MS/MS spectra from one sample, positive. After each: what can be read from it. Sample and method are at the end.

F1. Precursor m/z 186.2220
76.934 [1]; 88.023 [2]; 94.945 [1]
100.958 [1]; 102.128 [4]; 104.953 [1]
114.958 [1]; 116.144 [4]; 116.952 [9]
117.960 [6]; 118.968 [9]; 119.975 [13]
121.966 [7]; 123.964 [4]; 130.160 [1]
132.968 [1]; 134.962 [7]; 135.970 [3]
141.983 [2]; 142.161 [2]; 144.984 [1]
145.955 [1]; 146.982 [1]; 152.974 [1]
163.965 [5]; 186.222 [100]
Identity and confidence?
Composition C12H28N+; not identified further. Possibly formed in the source. Elutes at 7.5 min.

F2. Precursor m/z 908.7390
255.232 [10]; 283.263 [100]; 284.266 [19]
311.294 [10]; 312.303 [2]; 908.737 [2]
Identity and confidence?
C50H102NO12+; most likely C50H98O12 as [M+NH4]+. No structure assigned. Estimated probability 0.83. Elutes at 7.5 min.
Fragment ions: 255.232: C16H31O2+; 283.263: C18H35O2+; 311.294: C20H39O2+; 908.737: C50H102NO12+ precursor
Structure candidates for C50H98O12 [M+NH4]+, most likely first: CCCCCCCCCCCCCCCC(=O)OCCOCCOCCOCCOCCOCCOCCOCCOCCOC(=O)CCCCCCCCCCCCCCC: 0.38; other: 0.62

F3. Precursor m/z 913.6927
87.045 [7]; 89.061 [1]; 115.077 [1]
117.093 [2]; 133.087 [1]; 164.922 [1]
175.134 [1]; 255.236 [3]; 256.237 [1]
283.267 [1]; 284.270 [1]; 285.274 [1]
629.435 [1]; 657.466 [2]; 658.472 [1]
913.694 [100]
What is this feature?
Ion formula probably C50H98NaO12+. This ion alone may not settle the call. Elutes at 7.5 min.

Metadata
Source: Homo sapiens
Acquired on: Q Exactive
Preparation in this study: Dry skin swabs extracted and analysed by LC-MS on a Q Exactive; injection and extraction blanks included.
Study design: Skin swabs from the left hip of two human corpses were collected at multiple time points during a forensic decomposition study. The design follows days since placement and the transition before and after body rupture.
Clinical group: pre rupture
Material: skin swab, left hip (dry swab)
Time: 2 days since placement
Dataset: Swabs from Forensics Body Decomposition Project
Keywords: Corpse, Swab, Decomposition
